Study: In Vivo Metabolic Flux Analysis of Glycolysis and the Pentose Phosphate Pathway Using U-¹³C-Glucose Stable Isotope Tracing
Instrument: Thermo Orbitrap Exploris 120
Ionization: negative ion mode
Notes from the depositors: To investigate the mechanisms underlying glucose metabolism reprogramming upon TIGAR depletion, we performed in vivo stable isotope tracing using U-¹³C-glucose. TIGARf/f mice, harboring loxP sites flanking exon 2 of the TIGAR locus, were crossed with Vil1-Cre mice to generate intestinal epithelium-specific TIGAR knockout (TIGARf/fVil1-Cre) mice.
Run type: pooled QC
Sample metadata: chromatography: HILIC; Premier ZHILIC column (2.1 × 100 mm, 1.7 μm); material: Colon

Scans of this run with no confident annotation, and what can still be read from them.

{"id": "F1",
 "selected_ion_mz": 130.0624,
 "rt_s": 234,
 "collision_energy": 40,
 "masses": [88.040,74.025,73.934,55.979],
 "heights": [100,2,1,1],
 "ann": ["C3H6NO2- (loss of CH2N2)","","",""]}
Result: Ion C4H8N3O2-, likely [M-H]- of C4H9N3O2; structure open. Class: Carboxylic acids and derivatives. Estimated probability 0.89. The spectrum may be mixed.
Structure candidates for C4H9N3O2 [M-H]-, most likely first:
- 0.48 Creatine, CN(CC(=O)O)C(=N)N
- 0.52 other

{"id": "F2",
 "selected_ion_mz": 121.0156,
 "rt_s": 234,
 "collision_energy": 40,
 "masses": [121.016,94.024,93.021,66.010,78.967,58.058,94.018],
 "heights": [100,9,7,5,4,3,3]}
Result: Best ion formula, uncertain: C4HN4O-.

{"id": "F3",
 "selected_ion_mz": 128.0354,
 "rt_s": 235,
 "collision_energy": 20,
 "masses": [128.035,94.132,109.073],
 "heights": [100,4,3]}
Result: Composition C5H6NO3-; not identified further. This scan alone may not settle the call.

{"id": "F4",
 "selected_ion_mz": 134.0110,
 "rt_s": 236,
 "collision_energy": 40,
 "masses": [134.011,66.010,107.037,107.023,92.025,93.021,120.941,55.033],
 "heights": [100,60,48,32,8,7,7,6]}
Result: No confident match or formula. The spectrum may be mixed.

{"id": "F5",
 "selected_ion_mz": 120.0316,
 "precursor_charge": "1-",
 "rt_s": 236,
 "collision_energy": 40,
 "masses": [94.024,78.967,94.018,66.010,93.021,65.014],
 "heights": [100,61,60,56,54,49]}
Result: Composition C4H2N5-; not identified further. Some main peaks are unassigned, so the spectrum may be mixed.

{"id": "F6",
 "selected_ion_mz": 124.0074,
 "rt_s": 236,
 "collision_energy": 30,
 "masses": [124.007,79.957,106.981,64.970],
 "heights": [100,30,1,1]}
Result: [M-H]- of C2H7NO3S, probably Taurine, NCCS(=O)(=O)O. Class: Organic sulfonic acids and derivatives. Estimated probability 0.77.
Structure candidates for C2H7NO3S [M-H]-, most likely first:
- 0.77 Taurine, NCCS(=O)(=O)O
- 0.23 other

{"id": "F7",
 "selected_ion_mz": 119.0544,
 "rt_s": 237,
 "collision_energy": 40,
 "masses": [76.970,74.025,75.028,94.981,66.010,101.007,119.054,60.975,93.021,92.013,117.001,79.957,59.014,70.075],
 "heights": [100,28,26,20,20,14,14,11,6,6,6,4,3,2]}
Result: Best ion formula, uncertain: C4H8NO3-. The selected precursor is its M+1 isotope peak. The spectrum may be mixed.

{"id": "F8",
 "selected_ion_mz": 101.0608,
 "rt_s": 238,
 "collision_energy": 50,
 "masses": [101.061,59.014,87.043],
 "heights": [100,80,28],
 "ann": ["C5H9O2- (precursor)","C2H3O2- (loss of C3H6)",""]}
Result: Ion C5H9O2-, likely [M-H]- of C5H10O2; structure open. This scan alone may not settle the call. Estimated probability 0.78.

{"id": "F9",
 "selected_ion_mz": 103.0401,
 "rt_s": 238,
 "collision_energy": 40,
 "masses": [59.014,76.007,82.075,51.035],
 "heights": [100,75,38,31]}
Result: Composition C4H7O3-; not identified further. The spectrum may be mixed.

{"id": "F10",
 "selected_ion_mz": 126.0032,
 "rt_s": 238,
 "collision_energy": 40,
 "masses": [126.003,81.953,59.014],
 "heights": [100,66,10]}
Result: Likely inorganic or metal-containing ion. This scan alone may not settle the call. Estimated probability 0.78.

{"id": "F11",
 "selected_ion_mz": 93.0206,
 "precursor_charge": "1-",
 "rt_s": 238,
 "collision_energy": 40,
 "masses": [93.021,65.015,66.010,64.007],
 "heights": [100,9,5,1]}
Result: Ion C3HN4-, likely [M-H]- of C3H2N4; structure open.

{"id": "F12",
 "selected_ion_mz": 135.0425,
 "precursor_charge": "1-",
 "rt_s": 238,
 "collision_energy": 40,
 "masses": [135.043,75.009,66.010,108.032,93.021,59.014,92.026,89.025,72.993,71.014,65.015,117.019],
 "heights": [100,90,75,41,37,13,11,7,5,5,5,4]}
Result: Ion C4H3N6-, likely [M-H]- of C4H4N6; structure open. Estimated probability 0.74.

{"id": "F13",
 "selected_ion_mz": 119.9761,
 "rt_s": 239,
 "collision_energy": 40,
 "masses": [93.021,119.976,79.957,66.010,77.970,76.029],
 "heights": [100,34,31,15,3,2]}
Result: Best ion formula, uncertain: C2H2NO3S-. The call may need more than this one scan. The spectrum may be mixed.

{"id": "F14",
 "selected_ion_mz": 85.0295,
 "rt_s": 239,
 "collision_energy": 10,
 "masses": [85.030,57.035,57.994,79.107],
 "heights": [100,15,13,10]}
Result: Ion C4H5O2-, likely [M-H]- of C4H6O2; structure open. The spectrum may be mixed.

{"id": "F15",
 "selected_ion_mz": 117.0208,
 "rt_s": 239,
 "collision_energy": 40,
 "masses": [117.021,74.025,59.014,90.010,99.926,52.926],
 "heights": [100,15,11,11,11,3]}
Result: Mass differences fit HCN to 90.010. Fragments with one fitting formula: 59.014 C2H3O2-.

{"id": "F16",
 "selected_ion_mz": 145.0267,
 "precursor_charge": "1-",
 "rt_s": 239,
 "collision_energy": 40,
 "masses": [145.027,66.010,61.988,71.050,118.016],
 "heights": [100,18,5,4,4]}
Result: Composition C5HN6-; not identified further.

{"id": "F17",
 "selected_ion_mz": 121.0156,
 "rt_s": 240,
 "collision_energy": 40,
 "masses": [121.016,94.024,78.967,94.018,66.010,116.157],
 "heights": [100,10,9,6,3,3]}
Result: Best ion formula, uncertain: C4HN4O-. This scan alone may not settle the call.

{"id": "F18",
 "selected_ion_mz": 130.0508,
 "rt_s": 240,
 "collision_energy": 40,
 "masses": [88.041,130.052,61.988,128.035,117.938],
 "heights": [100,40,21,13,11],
 "ann": ["C3H6NO2- (loss of C2H2O)","C5H8NO3- (precursor)","","",""]}
Result: Best ion formula, uncertain: C5H8NO3-. Estimated probability 0.79. The spectrum may be mixed.

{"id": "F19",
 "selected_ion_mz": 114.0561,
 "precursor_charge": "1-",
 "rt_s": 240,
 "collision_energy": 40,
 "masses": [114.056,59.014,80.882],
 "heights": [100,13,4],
 "ann": ["C5H8NO2- (precursor)","C2H3O2- (loss of C3H5N)",""]}
Result: Ion C5H8NO2-, likely [M-H]- of C5H9NO2; structure open. This scan alone may not settle the call. Estimated probability 0.74.

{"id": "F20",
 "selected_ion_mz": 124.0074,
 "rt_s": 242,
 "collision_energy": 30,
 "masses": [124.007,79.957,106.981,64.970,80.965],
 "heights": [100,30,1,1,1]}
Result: [M-H]- of C2H7NO3S, probably Taurine, NCCS(=O)(=O)O. Class: Organic sulfonic acids and derivatives. Estimated probability 0.77.
Structure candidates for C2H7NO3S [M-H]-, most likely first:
- 0.77 Taurine, NCCS(=O)(=O)O
- 0.23 other

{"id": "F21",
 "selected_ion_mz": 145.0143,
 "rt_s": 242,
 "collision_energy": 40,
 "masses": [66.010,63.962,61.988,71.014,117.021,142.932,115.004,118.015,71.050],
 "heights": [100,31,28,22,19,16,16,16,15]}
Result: Best ion formula, uncertain: C5H5O5-. The spectrum may be mixed.

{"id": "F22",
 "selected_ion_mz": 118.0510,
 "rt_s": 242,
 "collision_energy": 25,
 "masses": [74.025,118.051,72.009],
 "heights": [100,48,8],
 "ann": ["C2H4NO2- glycinate","C4H8NO3- (precursor)","C2H2NO2- (loss of C2H6O)"]}
Result: [M-H]- of C4H9NO3, probably threonine, CC(O)C(N)C(=O)O. Class: Carboxylic acids and derivatives. Estimated probability 0.80.
Structure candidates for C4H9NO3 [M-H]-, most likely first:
- 0.80 threonine, CC(O)C(N)C(=O)O
- 0.04 1-amino-1,3-dihydroxybutan-2-one, CC(O)C(=O)C(N)O
- 0.16 other
